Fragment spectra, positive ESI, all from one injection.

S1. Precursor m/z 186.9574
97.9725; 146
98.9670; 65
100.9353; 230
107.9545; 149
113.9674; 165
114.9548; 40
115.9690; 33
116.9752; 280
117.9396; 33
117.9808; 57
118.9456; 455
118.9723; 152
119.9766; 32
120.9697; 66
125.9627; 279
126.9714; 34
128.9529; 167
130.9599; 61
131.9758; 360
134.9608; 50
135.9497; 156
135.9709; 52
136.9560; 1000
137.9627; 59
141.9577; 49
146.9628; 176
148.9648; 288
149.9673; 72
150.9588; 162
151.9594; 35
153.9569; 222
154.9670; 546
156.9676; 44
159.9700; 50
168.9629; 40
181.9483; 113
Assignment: Reads as inorganic or metal-containing ion. tR 61 s.

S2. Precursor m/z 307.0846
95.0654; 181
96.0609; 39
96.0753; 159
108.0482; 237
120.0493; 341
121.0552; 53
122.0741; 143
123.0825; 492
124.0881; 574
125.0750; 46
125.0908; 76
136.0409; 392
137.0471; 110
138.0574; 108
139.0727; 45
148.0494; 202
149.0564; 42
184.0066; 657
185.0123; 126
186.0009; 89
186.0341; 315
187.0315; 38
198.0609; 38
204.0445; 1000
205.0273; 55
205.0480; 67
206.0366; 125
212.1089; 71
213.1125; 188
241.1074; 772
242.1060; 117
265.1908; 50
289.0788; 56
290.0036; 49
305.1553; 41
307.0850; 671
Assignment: [M+H]+ of C13H14N4O3S, probably Cc1cc(C)nc(NS(=O)(=O)c2ccc(NC=O)cc2)n1. tR 153 s.
Possible structures for C13H14N4O3S [M+H]+ (probability): 0.71 Cc1cc(C)nc(NS(=O)(=O)c2ccc(NC=O)cc2)n1; 0.29 none of these

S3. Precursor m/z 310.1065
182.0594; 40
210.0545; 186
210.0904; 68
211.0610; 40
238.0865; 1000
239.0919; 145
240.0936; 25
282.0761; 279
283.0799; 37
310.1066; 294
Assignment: Losses from the precursor: C2H4 to 282.0761. Best ion formula, uncertain: C18H16NO4+. tR 163 s.

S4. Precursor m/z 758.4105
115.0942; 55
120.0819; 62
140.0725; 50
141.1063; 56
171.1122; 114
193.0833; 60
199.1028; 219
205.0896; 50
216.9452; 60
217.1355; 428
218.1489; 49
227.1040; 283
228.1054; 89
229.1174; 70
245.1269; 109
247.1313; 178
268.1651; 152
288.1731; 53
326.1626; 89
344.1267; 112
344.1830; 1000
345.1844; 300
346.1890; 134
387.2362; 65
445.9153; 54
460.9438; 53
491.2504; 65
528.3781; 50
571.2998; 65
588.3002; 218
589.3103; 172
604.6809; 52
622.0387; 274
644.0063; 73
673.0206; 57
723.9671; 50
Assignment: C37H56N7O10+; most likely C37H55N7O10 as [M+H]+. No structure assigned. tR 207 s.
Possible structures for C37H55N7O10 [M+H]+ (probability): 0.22 CC(NC(=O)C(N)C(C)C)C(=O)N1CCCC1C(=O)NC(Cc1ccccc1)C(=O)N1CCCC1C(=O)NC(CCC(=O)O)C(=O)NC(C(=O)O)C(C)C (in silico); 0.78 none of these

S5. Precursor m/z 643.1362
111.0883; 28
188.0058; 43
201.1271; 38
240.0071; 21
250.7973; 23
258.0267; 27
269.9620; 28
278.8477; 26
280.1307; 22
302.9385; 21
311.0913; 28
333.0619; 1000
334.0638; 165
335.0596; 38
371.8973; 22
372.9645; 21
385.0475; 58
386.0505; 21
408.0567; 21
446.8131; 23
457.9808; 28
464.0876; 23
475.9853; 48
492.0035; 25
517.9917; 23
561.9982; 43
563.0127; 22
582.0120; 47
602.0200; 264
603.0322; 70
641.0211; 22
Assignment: Best ion formula, uncertain: C24H28N8NaO8S2+. tR 223 s.

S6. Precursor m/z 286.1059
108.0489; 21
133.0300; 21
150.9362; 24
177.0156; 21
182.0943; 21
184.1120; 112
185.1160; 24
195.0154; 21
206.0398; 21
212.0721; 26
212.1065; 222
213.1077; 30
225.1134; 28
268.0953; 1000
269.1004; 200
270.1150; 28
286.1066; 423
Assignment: Losses from the precursor: H2O to 268.0953, C2H2O3 to 212.1065. [M+H]+ of C16H15NO4, probably Coumarin 343, O=C(O)c1cc2cc3c4c(c2oc1=O)CCCN4CCC3. tR 284 s.
Possible structures for C16H15NO4 [M+H]+ (probability): 0.79 Coumarin 343, O=C(O)c1cc2cc3c4c(c2oc1=O)CCCN4CCC3; 0.21 none of these

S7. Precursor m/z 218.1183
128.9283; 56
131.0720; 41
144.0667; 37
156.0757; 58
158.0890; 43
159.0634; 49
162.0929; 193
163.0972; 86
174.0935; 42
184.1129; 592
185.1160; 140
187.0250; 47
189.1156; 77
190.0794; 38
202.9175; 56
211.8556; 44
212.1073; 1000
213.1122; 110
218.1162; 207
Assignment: Ion formula C13H16NO2+; adduct and structure open. A better scan would help confirm this. Some main peaks are unassigned, so the spectrum may be mixed. tR 316 s.

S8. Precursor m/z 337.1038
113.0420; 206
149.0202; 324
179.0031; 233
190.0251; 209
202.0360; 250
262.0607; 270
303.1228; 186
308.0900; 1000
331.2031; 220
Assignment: Tentative formulas, best first: C16H21N2O2S2+, score 0.27. tR 335 s.

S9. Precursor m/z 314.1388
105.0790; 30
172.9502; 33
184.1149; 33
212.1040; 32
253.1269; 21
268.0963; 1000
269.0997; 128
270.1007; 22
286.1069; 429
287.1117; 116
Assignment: Losses from the precursor: C2H4 to 286.1069, C2H6O to 268.0963. [M+H]+ of C18H19NO4, probably Coumarin 314, CCOC(=O)c1cc2cc3c4c(c2oc1=O)CCCN4CCC3. Likely class: Coumarins and derivatives. tR 344 s.
Possible structures for C18H19NO4 [M+H]+ (probability): 0.79 Coumarin 314, CCOC(=O)c1cc2cc3c4c(c2oc1=O)CCCN4CCC3; 0.21 none of these

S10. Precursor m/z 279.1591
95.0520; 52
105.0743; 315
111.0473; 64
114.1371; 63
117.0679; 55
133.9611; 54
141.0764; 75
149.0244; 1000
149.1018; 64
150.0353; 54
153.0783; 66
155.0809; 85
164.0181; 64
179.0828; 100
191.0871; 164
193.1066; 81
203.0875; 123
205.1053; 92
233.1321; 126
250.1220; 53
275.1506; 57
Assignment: C16H23O4+; most likely C16H22O4 as [M+H]+. No structure assigned. tR 385 s.

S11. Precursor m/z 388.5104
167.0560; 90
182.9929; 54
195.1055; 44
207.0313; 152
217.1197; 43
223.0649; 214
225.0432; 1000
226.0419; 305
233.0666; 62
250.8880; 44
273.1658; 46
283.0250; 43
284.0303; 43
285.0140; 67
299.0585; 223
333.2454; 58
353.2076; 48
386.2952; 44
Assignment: Reads as siloxane background ion. tR 388 s.

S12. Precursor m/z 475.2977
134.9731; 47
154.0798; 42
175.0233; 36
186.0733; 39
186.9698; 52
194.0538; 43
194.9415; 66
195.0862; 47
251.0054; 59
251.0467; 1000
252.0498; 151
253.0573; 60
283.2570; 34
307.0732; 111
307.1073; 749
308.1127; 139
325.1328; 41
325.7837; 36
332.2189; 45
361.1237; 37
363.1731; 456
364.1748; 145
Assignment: [M+H]+ of C28H43O4P; best candidate, uncertain: bis(2,4-ditert-butylphenyl) hydrogen phosphate, CC(C)(C)c1ccc(OP(=O)(O)Oc2ccc(C(C)(C)C)cc2C(C)(C)C)c(C(C)(C)C)c1. Likely class: Organic phosphoric acids and derivatives. A better scan would help confirm this. tR 433 s.
Possible structures for C28H43O4P [M+H]+ (probability): 0.53 bis(2,4-ditert-butylphenyl) hydrogen phosphate, CC(C)(C)c1ccc(OP(=O)(O)Oc2ccc(C(C)(C)C)cc2C(C)(C)C)c(C(C)(C)C)c1; 0.47 none of these

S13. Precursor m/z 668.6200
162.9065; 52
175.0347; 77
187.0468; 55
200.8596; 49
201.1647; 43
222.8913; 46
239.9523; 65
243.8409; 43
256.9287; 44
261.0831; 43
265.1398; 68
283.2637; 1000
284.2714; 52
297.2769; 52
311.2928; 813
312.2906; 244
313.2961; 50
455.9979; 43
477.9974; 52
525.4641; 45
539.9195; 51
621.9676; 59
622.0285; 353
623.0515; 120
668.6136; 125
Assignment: Ion formula C41H82NO5+; adduct and structure open. A better scan would help confirm this. tR 453 s.

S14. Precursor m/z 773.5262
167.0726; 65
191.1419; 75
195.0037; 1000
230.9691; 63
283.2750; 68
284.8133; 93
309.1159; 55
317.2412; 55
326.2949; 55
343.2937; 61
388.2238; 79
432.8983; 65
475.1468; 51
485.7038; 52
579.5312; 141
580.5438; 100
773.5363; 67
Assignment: C40H79NaO10P+; most likely C40H79O10P as [M+Na]+. No structure assigned. Likely class: Glycerophospholipids. tR 483 s.

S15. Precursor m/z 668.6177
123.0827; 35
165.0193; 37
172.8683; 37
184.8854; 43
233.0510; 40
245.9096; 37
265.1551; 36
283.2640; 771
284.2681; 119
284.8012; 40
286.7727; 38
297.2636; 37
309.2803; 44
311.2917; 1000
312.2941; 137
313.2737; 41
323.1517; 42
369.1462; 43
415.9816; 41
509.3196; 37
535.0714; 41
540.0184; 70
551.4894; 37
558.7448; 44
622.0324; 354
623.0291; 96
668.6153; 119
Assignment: Best ion formula, uncertain: C41H82NO5+. A better scan would help confirm this. tR 485 s.

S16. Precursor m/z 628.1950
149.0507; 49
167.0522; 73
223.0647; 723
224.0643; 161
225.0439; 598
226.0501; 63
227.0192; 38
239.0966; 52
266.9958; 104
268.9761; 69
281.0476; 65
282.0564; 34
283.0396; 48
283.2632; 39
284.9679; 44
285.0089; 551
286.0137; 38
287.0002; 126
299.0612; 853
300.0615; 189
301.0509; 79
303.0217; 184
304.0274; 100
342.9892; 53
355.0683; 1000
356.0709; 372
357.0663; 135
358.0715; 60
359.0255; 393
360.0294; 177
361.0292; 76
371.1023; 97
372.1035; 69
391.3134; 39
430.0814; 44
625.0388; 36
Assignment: Reads as siloxane background ion. tR 494 s.

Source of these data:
Mass spectrometer: maXis
Run type: pooled QC
Study: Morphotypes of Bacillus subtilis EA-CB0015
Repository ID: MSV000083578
